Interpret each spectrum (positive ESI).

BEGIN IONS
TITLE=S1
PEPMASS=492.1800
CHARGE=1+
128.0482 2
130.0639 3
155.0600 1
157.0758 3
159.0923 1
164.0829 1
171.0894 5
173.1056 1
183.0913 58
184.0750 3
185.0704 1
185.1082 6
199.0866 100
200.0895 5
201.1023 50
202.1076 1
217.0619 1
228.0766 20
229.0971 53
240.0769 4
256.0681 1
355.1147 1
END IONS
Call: Candidate ion formulas, none certain: C19H30N3O12+, score 0.11. tR 4.3 min.

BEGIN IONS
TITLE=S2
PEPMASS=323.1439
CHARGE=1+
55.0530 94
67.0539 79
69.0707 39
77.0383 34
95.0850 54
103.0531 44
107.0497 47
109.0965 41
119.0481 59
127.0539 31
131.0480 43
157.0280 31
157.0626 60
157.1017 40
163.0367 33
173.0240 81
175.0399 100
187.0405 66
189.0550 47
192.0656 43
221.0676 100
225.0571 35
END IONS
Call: Low-mass fragments fit 157.1017 C12H13+, 127.0539 C10H7+, 107.0497 C7H7O+, 95.0850 C7H11+, 77.0383 C6H5+, 69.0707 C5H9+, 67.0539 C5H7+. tR 4.5 min.

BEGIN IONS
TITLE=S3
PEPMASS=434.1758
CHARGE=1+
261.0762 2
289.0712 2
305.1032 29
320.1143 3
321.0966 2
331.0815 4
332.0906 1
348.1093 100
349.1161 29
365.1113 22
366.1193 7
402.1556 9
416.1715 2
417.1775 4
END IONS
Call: Candidate ion formulas, none certain: C17H28N3O10+, score 0.22. tR 4.3 min.

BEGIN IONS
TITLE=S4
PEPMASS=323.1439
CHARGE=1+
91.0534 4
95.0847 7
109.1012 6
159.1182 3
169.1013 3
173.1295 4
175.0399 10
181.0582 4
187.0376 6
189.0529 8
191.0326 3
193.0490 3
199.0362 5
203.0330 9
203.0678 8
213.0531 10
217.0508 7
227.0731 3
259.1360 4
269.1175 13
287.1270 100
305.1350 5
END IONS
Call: Low-mass fragments fit 109.1012 C8H13+, 95.0847 C7H11+. tR 4.3 min.

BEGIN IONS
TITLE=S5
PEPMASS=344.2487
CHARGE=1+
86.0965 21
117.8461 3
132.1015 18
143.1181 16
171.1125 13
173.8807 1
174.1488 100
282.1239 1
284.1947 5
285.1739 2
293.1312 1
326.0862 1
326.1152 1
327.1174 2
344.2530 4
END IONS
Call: Low-mass fragments fit 143.1181 C7H15N2O+, 86.0965 C5H12N+. tR 4.3 min.

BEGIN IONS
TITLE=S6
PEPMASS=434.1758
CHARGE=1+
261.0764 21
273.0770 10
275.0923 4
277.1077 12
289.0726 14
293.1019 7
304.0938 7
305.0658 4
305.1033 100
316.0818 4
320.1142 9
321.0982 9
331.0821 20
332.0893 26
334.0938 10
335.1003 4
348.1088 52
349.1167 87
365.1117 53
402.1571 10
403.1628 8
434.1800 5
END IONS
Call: Candidate ion formulas, none certain: C17H28N3O10+, score 0.50; C18H32N3O5S2+, score 0.19. tR 4.3 min.

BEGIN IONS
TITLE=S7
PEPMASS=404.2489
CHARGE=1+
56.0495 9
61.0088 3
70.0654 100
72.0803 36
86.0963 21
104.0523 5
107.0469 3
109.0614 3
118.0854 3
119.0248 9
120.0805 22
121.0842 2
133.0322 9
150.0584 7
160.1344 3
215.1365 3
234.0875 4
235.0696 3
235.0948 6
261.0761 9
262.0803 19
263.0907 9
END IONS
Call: Low-mass fragments fit 120.0805 C8H10N+, 86.0963 C5H12N+, 72.0803 C4H10N+, 70.0654 C4H8N+, 56.0495 C3H6N+. tR 4.4 min.

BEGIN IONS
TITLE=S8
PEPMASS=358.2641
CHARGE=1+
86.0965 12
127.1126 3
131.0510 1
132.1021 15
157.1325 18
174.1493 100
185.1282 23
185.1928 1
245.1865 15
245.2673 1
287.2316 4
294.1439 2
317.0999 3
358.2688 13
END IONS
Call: Low-mass fragments fit 132.1021 C6H14NO2+, 86.0965 C5H12N+. tR 4.3 min.

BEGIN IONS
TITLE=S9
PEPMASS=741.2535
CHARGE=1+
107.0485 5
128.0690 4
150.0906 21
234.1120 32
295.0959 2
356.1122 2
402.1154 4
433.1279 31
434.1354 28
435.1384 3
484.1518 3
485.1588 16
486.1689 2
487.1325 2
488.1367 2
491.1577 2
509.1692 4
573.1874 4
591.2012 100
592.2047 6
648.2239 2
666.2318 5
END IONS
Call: Candidate ion formulas, none certain: C29H45N2O20+, score 0.35. tR 4.5 min.

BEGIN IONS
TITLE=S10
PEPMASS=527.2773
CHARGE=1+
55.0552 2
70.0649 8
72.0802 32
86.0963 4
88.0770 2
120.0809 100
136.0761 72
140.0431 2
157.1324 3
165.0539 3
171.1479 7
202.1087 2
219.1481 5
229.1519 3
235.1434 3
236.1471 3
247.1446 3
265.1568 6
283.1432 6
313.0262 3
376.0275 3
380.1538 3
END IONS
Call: Low-mass fragments fit 136.0761 C8H10NO+, 120.0809 C8H10N+, 72.0802 C4H10N+, 70.0649 C4H8N+. Candidate ion formulas, none certain: C26H43N2O7S+, score 0.15. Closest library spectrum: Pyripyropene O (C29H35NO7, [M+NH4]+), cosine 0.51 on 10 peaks; too weak to name it. tR 4.3 min.

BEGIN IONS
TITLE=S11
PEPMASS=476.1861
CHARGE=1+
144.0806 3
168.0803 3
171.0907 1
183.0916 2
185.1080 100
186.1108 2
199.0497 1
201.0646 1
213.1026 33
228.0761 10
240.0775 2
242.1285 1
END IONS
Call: Candidate ion formulas, none certain: C19H30N3O11+, score 0.21. tR 4.4 min.

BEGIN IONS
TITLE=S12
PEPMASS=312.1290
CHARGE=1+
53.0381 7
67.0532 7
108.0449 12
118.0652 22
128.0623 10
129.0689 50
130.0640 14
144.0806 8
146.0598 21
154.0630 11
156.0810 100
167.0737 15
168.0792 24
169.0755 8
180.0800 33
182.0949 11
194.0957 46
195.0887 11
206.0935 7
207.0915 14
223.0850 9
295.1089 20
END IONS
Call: Low-mass fragments fit 108.0449 C6H6NO+, 53.0381 C4H5+. tR 4.3 min.

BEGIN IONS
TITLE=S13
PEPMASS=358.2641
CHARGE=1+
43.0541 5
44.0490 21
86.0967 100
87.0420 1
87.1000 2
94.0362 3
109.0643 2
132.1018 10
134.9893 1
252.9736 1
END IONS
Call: Low-mass fragments fit 86.0967 C5H12N+, 44.0490 C2H6N+. tR 4.3 min.

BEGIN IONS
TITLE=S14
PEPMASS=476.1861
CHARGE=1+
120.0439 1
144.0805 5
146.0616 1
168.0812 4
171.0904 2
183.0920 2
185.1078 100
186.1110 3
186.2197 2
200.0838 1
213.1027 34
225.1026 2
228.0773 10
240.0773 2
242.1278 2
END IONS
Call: Candidate ion formulas, none certain: C19H30N3O11+, score 0.18. tR 4.4 min.

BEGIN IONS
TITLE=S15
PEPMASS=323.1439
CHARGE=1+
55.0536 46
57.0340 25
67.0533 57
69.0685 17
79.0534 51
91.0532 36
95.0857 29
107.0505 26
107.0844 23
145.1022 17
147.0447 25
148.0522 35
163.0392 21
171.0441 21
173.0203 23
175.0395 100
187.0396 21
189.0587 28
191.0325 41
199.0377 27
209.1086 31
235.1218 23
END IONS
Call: Low-mass fragments fit 95.0857 C7H11+, 57.0340 C3H5O+, 55.0536 C4H7+. tR 4.4 min.

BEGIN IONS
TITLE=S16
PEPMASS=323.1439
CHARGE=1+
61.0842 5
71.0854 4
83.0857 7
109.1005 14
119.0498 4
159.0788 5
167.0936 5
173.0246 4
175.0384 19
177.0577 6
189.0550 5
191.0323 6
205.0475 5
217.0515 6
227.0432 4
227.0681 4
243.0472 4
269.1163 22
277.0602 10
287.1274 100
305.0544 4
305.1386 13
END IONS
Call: Low-mass fragments fit 109.1005 C8H13+, 83.0857 C6H11+. tR 4.5 min.

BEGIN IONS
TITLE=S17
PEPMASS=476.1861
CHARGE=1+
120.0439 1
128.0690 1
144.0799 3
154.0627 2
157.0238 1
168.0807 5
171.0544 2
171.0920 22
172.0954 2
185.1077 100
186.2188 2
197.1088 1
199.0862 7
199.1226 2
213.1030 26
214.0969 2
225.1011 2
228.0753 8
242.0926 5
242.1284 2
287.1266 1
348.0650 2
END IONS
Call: Candidate ion formulas, none certain: C19H30N3O11+, score 0.14. tR 4.5 min.

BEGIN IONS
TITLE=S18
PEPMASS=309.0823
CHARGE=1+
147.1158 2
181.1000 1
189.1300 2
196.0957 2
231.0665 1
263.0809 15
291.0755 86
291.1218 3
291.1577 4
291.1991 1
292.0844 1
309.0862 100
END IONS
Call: Candidate ion formulas, none certain: C17H16ClF2O+, score 0.17. tR 4.3 min.

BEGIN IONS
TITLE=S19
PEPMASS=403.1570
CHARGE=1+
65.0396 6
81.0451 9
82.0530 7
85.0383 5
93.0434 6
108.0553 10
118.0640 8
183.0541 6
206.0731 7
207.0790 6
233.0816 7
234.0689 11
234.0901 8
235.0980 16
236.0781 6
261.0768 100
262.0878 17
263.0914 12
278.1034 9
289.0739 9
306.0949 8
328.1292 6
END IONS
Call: Low-mass fragments fit 81.0451 C4H5N2+, 65.0396 C5H5+. tR 4.4 min.

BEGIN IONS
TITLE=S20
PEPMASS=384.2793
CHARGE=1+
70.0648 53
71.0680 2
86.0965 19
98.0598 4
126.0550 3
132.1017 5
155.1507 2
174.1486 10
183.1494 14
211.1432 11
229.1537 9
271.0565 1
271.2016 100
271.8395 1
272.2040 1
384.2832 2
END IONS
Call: Low-mass fragments fit 86.0965 C5H12N+, 70.0648 C4H8N+. tR 4.4 min.

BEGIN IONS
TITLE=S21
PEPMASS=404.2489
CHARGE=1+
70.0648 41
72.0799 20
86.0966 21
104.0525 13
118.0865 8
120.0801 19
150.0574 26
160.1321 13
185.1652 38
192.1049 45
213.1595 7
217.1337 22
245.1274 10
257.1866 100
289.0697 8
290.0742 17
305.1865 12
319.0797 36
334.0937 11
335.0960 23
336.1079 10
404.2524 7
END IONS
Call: Low-mass fragments fit 120.0801 C8H10N+, 118.0865 C5H12NO2+, 86.0966 C5H12N+, 72.0799 C4H10N+, 70.0648 C4H8N+. tR 4.4 min.

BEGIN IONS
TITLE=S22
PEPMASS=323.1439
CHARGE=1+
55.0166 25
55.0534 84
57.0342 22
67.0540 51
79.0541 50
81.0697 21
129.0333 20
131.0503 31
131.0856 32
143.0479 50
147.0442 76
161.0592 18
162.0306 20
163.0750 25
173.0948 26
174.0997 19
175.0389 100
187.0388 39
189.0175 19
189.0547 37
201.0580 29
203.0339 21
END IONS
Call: Low-mass fragments fit 131.0856 C10H11+, 81.0697 C6H9+, 79.0541 C6H7+, 67.0540 C5H7+, 57.0342 C3H5O+, 55.0534 C4H7+. tR 4.3 min.

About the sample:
Organism: Penicillium atrosanguineum
Instrument: 6545 Q-TOF LC/MS
Preparation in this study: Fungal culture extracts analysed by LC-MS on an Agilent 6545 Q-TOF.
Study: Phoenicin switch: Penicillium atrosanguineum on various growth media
